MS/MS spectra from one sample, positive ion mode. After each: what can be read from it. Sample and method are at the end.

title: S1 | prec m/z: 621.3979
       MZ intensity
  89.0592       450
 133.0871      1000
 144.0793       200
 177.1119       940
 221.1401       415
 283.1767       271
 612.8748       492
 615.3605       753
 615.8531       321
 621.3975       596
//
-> [M+K]+ of C30H62O10; a weak lead is Polidocanol, CCCCCCCCCCCCOCCOCCOCCOCCOCCOCCOCCOCCOCCO or something close to it. Confidence 0.56. tR 218 s.
Assigned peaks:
  89.0592 C4H9O2+
  133.0871 C6H13O3+
  177.1119 C8H17O4+
  221.1401 C10H21O5+
  283.1767 C12H27O7+
  621.3975 precursor
Possible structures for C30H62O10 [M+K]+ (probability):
  Polidocanol, CCCCCCCCCCCCOCCOCCOCCOCCOCCOCCOCCOCCOCCO (0.56)
  not listed (0.44)

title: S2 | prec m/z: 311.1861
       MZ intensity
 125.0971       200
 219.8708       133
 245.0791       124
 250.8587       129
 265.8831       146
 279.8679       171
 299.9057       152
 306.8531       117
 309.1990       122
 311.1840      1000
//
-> Ion formula probably C17H27O5+. A better scan would help confirm this. Some main peaks are unassigned, so the spectrum may be mixed. tR 279 s.

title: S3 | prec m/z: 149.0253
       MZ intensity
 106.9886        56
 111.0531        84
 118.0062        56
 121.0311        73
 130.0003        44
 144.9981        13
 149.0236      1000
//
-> Ion formula probably C8H5O3+. Possibly formed in the source. tR 280 s.

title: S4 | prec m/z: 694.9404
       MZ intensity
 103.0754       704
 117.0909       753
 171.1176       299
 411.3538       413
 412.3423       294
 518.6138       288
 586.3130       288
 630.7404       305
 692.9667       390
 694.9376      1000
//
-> No confident match or formula. tR 285 s.

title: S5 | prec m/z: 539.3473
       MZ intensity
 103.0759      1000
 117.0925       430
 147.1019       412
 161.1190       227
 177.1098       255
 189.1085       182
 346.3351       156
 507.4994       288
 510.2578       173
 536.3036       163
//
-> Unknown. tR 291 s.

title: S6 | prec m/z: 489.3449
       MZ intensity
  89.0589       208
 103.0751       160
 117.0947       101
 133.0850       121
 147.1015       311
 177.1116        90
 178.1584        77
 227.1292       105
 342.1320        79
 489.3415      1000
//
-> Small ions: 89.0589 C4H9O2+. Often a marker: 89.0589 (polyethylene glycol unit); isomers are possible. tR 292 s.

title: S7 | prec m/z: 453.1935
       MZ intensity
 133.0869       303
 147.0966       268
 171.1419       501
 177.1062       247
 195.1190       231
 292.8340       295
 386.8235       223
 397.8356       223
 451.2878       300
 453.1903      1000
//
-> Not annotated. tR 297 s.

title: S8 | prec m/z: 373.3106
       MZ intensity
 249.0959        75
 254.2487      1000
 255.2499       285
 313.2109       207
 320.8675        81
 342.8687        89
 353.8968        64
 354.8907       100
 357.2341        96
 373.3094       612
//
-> [M+H]+ of C20H40N2O4; a weak lead is CCCCCCCCCCCCCC(=O)NCCN(CCO)CC(=O)O or something close to it. Class: Carboxylic acids and derivatives. A better scan would help confirm this. Confidence 0.53. tR 310 s.
Assigned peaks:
  254.2487 C16H32NO+
  373.3094 precursor
Possible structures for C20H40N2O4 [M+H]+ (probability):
  CCCCCCCCCCCCCC(=O)NCCN(CCO)CC(=O)O (0.53)
  not listed (0.47)

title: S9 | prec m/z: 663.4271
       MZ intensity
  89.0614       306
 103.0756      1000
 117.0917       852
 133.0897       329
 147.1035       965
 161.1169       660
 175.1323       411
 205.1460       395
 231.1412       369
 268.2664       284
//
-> Small ions: 89.0614 C4H9O2+. Often a marker: 89.0614 (polyethylene glycol unit); isomers are possible. tR 314 s.

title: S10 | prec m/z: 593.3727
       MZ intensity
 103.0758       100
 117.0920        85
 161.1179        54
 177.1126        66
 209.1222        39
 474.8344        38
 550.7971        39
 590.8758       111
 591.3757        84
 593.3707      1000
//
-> Unknown. tR 329 s.

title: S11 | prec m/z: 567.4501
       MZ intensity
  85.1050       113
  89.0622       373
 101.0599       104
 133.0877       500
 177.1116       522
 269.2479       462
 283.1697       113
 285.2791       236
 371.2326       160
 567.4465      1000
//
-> Ion formula probably C30H63O9+. tR 438 s.

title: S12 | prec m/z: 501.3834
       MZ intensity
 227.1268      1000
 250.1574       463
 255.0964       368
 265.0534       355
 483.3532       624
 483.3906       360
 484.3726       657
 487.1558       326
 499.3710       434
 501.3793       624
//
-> Ion formula probably C28H53O7+. A better scan would help confirm this. Some main peaks are unassigned, so the spectrum may be mixed. tR 467 s.

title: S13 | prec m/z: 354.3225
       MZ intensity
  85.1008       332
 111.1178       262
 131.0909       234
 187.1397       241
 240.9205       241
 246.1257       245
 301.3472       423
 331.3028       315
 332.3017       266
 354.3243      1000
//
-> Small ions: 111.1178 C8H15+, 85.1008 C6H13+. tR 499 s.

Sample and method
Species: Homo sapiens
Acquired on: maXis
Material: facial skin swab
Extract: ethanol-water 1:1
Method: C18 reverse phase, ESI positive, maXis
Clinical group: healthy
Study: Shiseido skin samples
Keywords: skin, beauty products
Accession: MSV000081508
